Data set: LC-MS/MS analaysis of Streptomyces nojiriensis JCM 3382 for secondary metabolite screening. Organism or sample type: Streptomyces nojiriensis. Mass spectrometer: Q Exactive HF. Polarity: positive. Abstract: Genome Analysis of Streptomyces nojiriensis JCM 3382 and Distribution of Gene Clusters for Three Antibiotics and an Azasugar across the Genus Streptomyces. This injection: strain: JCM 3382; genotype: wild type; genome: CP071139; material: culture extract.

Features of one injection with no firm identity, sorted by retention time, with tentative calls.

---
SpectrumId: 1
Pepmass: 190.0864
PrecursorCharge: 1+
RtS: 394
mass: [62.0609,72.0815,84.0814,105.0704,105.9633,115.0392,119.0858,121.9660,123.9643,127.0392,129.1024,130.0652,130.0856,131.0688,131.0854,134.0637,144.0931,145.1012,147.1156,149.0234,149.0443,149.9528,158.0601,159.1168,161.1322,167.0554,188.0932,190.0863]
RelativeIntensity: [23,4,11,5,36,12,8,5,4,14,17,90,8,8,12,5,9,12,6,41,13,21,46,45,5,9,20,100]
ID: C11H12NO2+; most likely C11H11NO2 as [M+H]+. No structure assigned.

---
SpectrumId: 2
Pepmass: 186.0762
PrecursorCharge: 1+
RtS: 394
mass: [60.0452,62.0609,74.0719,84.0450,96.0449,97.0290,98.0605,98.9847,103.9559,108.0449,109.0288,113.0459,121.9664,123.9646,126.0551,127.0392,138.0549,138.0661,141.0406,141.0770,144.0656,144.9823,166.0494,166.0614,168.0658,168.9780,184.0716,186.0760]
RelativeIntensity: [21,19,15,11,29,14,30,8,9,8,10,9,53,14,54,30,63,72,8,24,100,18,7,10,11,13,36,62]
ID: Losses from the precursor: H2O to 168.0658, C2H2O to 144.0656, C2H4O2 to 126.0551. Low-mass fragments fit 168.0658 C8H10NO3+, 144.0656 C6H10NO3+, 138.0661 C6H8N3O+, 138.0549 C7H8NO2+, 127.0392 C6H7O3+, 126.0551 C6H8NO2+, 109.0288 C6H5O2+, 108.0449 C6H6NO+, 98.0605 C5H8NO+, 97.0290 C5H5O2+, 96.0449 C5H6NO+, 84.0450 C4H6NO+, 74.0719 C2H8N3+. No formula scored well. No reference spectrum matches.

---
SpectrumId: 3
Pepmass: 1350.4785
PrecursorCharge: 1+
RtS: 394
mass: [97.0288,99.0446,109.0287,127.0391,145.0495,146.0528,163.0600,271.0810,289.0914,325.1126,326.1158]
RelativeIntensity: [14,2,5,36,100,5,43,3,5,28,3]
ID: Low-mass fragments fit 127.0391 C6H7O3+, 97.0288 C5H5O2+. No formula scored well. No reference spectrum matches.

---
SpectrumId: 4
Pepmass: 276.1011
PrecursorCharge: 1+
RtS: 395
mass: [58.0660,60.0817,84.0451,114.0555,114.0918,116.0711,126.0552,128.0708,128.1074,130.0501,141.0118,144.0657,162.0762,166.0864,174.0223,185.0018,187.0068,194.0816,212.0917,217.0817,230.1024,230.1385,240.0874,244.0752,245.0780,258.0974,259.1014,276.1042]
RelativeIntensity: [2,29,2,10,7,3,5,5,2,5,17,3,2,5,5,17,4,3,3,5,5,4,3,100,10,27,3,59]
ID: Losses from the precursor: CH4O to 244.0752. Low-mass fragments fit 128.0708 C6H10NO2+, 126.0552 C6H8NO2+, 114.0918 C6H12NO+, 114.0555 C5H8NO2+. Formula candidates: C10H18N3O4S+ (58% of fragment height). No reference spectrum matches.

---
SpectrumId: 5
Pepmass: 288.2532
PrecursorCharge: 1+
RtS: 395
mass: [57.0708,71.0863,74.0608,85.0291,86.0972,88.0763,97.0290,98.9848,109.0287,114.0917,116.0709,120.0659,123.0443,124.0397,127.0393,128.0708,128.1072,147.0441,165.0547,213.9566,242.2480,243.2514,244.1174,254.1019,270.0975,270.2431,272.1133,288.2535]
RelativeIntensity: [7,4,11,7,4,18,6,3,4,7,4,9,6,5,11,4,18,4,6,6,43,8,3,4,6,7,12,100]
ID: [M+H]+ of C16H33NO3; probably CCCCCCCCCCCCCNC(CO)C(=O)O or a near isomer. Confidence 0.79.
Peak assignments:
  288.2535 C16H34NO3+ (precursor)
  270.2431 C16H32NO2+ (H2O lost)
  242.2480 C15H32NO+ (CH2O2 lost)
  128.1072 C7H14NO+
  128.0708 C6H10NO2+
  120.0659 C4H10NO3+
  116.0709 C5H10NO2+
  114.0917 C6H12NO+
  97.0290 C5H5O2+
  88.0763 C4H10NO+
  86.0972 C5H12N+
  85.0291 C4H5O2+
  74.0608 C3H8NO+
  71.0863 C5H11+
  57.0708 C4H9+
Candidates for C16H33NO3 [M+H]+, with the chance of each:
  CCCCCCCCCCCCCNC(CO)C(=O)O, p=0.22
  2-(dodecylamino)-3-hydroxybutanoic acid, CCCCCCCCCCCCNC(C(=O)O)C(C)O, p=0.12
  2-(dodecylamino)-4-hydroxybutanoic acid, CCCCCCCCCCCCNC(CCO)C(=O)O, p=0.10
  something else, p=0.56

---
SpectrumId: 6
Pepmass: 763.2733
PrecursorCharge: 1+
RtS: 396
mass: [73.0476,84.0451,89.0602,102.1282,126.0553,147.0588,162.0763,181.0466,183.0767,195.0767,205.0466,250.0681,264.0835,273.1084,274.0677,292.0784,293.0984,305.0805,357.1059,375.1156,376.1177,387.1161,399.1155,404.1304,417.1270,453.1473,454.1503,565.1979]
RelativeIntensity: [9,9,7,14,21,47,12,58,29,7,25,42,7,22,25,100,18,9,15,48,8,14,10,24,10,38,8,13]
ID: Low-mass fragments fit 162.0763 C6H12NO4+, 126.0553 C6H8NO2+, 102.1282 C6H16N+, 89.0602 C4H9O2+. No formula scored well. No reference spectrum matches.

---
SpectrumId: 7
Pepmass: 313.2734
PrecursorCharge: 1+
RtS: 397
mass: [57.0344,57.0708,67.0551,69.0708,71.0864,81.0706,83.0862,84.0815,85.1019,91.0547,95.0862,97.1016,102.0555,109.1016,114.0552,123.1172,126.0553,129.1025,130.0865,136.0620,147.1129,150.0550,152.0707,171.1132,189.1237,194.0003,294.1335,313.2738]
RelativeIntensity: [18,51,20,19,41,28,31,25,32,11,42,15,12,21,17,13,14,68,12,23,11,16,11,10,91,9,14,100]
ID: Low-mass fragments fit 123.1172 C9H15+, 109.1016 C8H13+, 102.0555 C4H8NO2+, 97.1016 C7H13+, 95.0862 C7H11+, 91.0547 C7H7+, 85.1019 C6H13+, 84.0815 C5H10N+. Often a marker: 84.0815 (lysine or pipecolate immonium); isomers are possible. No formula scored well. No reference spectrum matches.

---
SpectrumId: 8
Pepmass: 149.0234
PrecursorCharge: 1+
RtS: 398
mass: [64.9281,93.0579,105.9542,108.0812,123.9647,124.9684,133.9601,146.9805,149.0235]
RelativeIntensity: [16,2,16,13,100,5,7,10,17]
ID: Tentative composition C8H5O3+. May be an in-source fragment. Much of the strong signal is not assigned to this ion.
